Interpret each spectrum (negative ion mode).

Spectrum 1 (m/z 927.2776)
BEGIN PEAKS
* 300.0277 -> 100 "C15H8O7-•"
* 565.1198 -> 99 "C25H25O15-"
* 271.0251 -> 43
* 255.0305 -> 19
* 566.1240 -> 16
* 301.0324 -> 11
* 243.0294 -> 9 "C13H7O5-"
* 199.0974 -> 7 "C10H15O4-"
* 155.1080 -> 6 "C9H15O2-"
* 178.9987 -> 4
* 151.0037 -> 3
END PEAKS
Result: Ion formula probably C41H51O24-. Collision energy 27.5.

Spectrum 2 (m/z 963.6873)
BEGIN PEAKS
* 903.6661 -> 100 "C48H87N8O8- (C2H4O2 lost)"
* 904.6688 -> 25
* 83.0503 -> 18 "C5H7O-"
* 225.1612 -> 9 "C12H21N2O2-"
* 81.0347 -> 8 "C5H5O-"
* 451.3296 -> 7
END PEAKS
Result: [M+CH3COO]- of C48H88N8O8; best candidate, uncertain: O=C1CCCCC(=O)NCCCCCCNC(=O)CCCCC(=O)NCCCCCCNC(=O)CCCCC(=O)NCCCCCCNC(=O)CCCCC(=O)NCCCCCCN1. Collision energy 27.5.
Structure candidates for C48H88N8O8 [M+CH3COO]-, most likely first: 0.68 O=C1CCCCC(=O)NCCCCCCNC(=O)CCCCC(=O)NCCCCCCNC(=O)CCCCC(=O)NCCCCCCNC(=O)CCCCC(=O)NCCCCCCN1; 0.32 none of these

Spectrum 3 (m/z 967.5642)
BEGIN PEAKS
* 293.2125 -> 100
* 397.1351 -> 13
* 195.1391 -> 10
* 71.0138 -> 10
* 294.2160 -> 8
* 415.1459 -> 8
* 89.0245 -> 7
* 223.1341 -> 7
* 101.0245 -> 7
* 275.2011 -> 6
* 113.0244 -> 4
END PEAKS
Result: Small ions: 101.0245 C4H5O3-, 89.0245 C3H5O3-, 71.0138 C3H3O2-. Collision energy 27.5.

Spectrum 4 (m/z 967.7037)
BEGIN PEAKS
* 483.3484 -> 100 "C31H47O4-"
* 417.3697 -> 13
* 361.1407 -> 13
* 520.9267 -> 13
* 714.6683 -> 13 "C51H86O-•"
* 452.4064 -> 12
END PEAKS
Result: Ion formula probably C62H95O8-. Collision energy 27.5.

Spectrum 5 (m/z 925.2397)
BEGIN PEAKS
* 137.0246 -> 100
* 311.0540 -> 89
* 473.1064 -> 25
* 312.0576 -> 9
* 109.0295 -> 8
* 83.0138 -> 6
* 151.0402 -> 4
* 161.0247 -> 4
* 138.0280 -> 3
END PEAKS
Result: Small ions: 109.0295 C6H5O2-, 83.0138 C4H3O2-. Collision energy 27.5.

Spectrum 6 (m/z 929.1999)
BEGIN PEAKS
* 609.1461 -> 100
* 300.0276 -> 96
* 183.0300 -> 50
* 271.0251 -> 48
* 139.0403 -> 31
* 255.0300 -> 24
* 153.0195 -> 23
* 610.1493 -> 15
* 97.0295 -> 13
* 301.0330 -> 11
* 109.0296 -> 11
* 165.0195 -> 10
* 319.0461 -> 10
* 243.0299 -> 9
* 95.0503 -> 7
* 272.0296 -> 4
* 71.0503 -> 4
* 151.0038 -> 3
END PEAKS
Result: Small ions: 139.0403 C7H7O3-, 109.0296 C6H5O2-, 97.0295 C5H5O2-, 95.0503 C6H7O-. Collision energy 27.5.

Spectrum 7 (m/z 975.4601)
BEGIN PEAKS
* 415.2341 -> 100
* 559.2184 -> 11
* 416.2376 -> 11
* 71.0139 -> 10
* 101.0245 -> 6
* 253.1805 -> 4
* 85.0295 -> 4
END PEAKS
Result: Small ions: 101.0245 C4H5O3-, 71.0139 C3H3O2-. Collision energy 27.5.

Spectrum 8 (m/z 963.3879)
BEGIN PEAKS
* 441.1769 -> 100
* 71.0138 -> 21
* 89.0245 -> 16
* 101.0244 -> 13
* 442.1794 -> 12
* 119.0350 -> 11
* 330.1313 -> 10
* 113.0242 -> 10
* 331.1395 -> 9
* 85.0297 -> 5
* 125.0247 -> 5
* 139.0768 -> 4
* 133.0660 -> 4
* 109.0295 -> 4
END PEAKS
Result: Small ions: 125.0247 C6H5O3-, 119.0350 C4H7O4-, 113.0242 C5H5O3-, 101.0244 C4H5O3-, 89.0245 C3H5O3-, 85.0297 C4H5O2-, 71.0138 C3H3O2-. Collision energy 27.5.

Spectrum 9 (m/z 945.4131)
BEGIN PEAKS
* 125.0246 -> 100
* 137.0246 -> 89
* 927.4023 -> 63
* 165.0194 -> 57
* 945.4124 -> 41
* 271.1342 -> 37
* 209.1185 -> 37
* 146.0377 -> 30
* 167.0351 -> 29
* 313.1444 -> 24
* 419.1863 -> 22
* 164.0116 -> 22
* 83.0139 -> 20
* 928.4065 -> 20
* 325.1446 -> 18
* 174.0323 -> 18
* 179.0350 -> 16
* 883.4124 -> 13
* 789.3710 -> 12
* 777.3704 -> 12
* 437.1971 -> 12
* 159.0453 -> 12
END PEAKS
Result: Mass differences fit H2O to 927.4023. Small ions: 125.0246 C6H5O3-, 83.0139 C4H3O2-. Collision energy 27.5.

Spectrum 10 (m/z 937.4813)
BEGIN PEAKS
* 469.3326 -> 100 "C30H45O4-"
* 425.3427 -> 56 "C29H45O2-"
* 631.3857 -> 49 "C36H55O9-"
* 125.0246 -> 29 "C6H5O3-"
* 305.0879 -> 19 "C12H17O9-"
* 937.4810 -> 15 "precursor"
* 775.4289 -> 15 "C42H63O13-"
* 470.3369 -> 14
* 99.0453 -> 13 "C5H7O2-"
* 451.3216 -> 11 "C30H43O3-"
* 101.0245 -> 9 "C4H5O3-"
* 426.3471 -> 9
* 673.3947 -> 8 "C38H57O10-"
* 632.3876 -> 8
* 71.0139 -> 6 "C3H3O2-"
* 69.0254 -> 6
* 289.0724 -> 5 "C15H13O6-"
* 511.3419 -> 5
* 96.9603 -> 4
* 483.3490 -> 4
* 776.4276 -> 3
END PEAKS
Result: Ion formula probably C48H73O18-. Likely class: Prenol lipids. Collision energy 27.5.

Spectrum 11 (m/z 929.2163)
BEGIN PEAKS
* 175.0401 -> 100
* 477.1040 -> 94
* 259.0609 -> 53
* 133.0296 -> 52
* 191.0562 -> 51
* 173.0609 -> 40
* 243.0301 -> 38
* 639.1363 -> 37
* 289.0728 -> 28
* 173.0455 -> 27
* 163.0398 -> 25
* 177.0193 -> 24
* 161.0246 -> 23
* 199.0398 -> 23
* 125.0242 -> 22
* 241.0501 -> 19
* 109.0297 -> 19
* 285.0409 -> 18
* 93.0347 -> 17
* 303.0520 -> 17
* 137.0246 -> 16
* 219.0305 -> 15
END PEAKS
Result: Small ions: 125.0242 C6H5O3-, 109.0297 C6H5O2-, 93.0347 C6H5O-. Collision energy 27.5.

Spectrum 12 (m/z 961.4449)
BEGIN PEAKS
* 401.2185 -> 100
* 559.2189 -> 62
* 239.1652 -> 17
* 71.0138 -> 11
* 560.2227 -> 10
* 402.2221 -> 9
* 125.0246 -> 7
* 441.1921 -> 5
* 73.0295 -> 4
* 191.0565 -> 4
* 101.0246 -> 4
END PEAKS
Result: Small ions: 125.0246 C6H5O3-, 71.0138 C3H3O2-. Collision energy 27.5.

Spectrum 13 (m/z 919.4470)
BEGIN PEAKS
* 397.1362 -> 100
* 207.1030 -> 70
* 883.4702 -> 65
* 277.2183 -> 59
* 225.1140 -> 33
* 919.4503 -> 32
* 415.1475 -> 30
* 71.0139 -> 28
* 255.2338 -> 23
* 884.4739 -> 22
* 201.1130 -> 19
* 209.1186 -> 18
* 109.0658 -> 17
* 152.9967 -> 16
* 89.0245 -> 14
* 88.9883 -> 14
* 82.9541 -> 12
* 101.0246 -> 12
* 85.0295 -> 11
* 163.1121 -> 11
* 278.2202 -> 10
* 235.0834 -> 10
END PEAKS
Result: Mass differences fit HCl to 883.4702. Small ions: 109.0658 C7H9O-, 101.0246 C4H5O3-, 89.0245 C3H5O3-, 85.0295 C4H5O2-, 71.0139 C3H3O2-. Collision energy 27.5.

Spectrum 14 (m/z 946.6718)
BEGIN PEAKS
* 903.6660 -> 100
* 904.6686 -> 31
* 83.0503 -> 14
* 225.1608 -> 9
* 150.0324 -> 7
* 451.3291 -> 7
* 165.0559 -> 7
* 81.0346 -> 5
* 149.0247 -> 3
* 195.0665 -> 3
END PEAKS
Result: Mass differences fit HNCO to 903.6660. Small ions: 83.0503 C5H7O-, 81.0346 C5H5O-. Collision energy 27.5.

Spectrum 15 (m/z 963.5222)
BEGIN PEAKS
* 481.2574 -> 100 "C22H42O9P-"
* 245.0432 -> 70 "C6H14O8P-"
* 152.9960 -> 41 "C3H6O5P-"
* 253.2173 -> 38 "C16H29O2-"
* 78.9591 -> 28 "O3P-"
* 171.0066 -> 11 "C3H8O6P-"
* 482.2613 -> 10
* 227.0331 -> 3
END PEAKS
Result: Ion formula probably C44H85O18P2-. Likely class: Glycerophospholipids. Collision energy 27.5.

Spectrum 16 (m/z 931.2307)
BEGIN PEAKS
* 125.0246 -> 100 "C6H5O3-"
* 407.0774 -> 68 "C22H15O8-"
* 289.0719 -> 64 "C15H13O6-"
* 425.0883 -> 61 "C22H17O9-"
* 191.0562 -> 47 "C7H11O6-"
* 577.1356 -> 44 "C30H25O12-"
* 161.0246 -> 31 "C9H5O3-"
* 109.0296 -> 23 "C6H5O2-"
* 451.1029 -> 22 "C24H19O9-"
* 137.0246 -> 22 "C7H5O3-"
* 151.0402 -> 15 "C8H7O3-"
* 245.0821 -> 15 "C14H13O4-"
* 287.0564 -> 13 "C15H11O6-"
* 123.0449 -> 11 "C7H7O2-"
* 255.0301 -> 11
* 578.1378 -> 9
* 203.0719 -> 9 "C12H11O3-"
* 205.0507 -> 9 "C11H9O4-"
* 299.0552 -> 8
* 175.0401 -> 8 "C10H7O3-"
* 408.0815 -> 8
* 177.0194 -> 7 "C9H5O4-"
END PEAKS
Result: C46H43O21-; most likely C45H42O19 as [M+HCOO]-. No structure assigned. Collision energy 27.5.

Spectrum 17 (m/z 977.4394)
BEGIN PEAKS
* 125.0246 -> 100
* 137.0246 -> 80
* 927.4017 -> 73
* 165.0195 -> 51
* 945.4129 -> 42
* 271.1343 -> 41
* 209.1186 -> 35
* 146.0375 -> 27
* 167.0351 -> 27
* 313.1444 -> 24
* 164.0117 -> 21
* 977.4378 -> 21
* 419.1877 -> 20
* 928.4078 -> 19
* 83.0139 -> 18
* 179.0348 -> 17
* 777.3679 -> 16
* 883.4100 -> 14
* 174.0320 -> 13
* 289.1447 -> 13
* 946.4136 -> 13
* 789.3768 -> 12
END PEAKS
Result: Mass differences fit CH4O to 945.4129. Small ions: 125.0246 C6H5O3-, 83.0139 C4H3O2-. Collision energy 27.5.

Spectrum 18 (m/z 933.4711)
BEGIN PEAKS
* 71.0139 -> 100 "C3H3O2-"
* 225.1133 -> 93 "C12H17O4-"
* 171.1029 -> 91 "C9H15O3-"
* 309.2070 -> 88 "C18H29O4-"
* 397.1351 -> 64 "C15H25O12-"
* 201.1134 -> 62 "C10H17O4-"
* 209.1183 -> 58 "C12H17O3-"
* 291.1968 -> 50 "C18H27O3-"
* 89.0245 -> 41 "C3H5O3-"
* 207.1033 -> 37 "C12H15O3-"
* 101.0245 -> 35 "C4H5O3-"
* 113.0246 -> 24 "C5H5O3-"
* 415.1469 -> 23 "C15H27O13-"
* 97.0296 -> 22 "C5H5O2-"
* 197.1185 -> 20 "C11H17O3-"
* 163.1132 -> 20 "C11H15O-"
* 85.0294 -> 18 "C4H5O2-"
* 235.0816 -> 17
* 73.0297 -> 16 "C3H5O2-"
* 623.2533 -> 14
* 87.0087 -> 14 "C3H3O3-"
* 125.0246 -> 13 "C6H5O3-"
END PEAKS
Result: Ion formula probably C45H73O20-. Collision energy 27.5.

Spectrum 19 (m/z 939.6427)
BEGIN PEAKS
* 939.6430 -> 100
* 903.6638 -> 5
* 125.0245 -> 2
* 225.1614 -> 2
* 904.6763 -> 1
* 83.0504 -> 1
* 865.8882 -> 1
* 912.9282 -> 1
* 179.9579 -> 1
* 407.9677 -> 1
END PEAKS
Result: Small ions: 125.0245 C6H5O3-, 83.0504 C5H7O-. Collision energy 27.5.

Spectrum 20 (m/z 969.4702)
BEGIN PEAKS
* 97.0296 -> 100 "C5H5O2-"
* 483.2393 -> 54 "C28H35O7-"
* 385.2024 -> 22 "C23H29O5-"
* 69.0347 -> 19 "C4H5O-"
* 484.2435 -> 8
* 403.2133 -> 8 "C23H31O6-"
* 545.2426 -> 6
* 85.0296 -> 4
* 135.0453 -> 3
END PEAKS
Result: Ion formula probably C48H73O20-. Collision energy 27.5.

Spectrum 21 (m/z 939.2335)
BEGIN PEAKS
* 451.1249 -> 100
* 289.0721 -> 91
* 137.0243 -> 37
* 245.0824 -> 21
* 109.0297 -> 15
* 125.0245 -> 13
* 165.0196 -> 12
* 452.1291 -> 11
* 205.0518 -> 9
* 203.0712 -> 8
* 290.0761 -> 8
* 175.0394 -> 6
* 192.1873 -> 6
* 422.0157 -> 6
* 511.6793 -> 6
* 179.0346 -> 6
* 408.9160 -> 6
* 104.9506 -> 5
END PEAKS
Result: Small ions: 137.0243 C7H5O3-, 125.0245 C6H5O3-, 109.0297 C6H5O2-. Collision energy 27.5.

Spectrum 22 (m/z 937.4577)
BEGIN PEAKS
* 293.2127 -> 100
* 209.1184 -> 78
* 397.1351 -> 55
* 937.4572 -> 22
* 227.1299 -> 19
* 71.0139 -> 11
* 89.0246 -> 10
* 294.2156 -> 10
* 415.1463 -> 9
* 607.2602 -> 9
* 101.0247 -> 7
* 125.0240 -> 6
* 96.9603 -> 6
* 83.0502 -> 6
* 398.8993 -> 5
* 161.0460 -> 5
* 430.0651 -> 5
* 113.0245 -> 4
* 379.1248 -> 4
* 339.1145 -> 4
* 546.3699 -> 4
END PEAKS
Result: Small ions: 101.0247 C4H5O3-, 89.0246 C3H5O3-, 83.0502 C5H7O-, 71.0139 C3H3O2-. Collision energy 27.5.

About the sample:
Species named by the depositors: Schisandra chinensis
Mass spectrometer: Q Exactive
Dataset: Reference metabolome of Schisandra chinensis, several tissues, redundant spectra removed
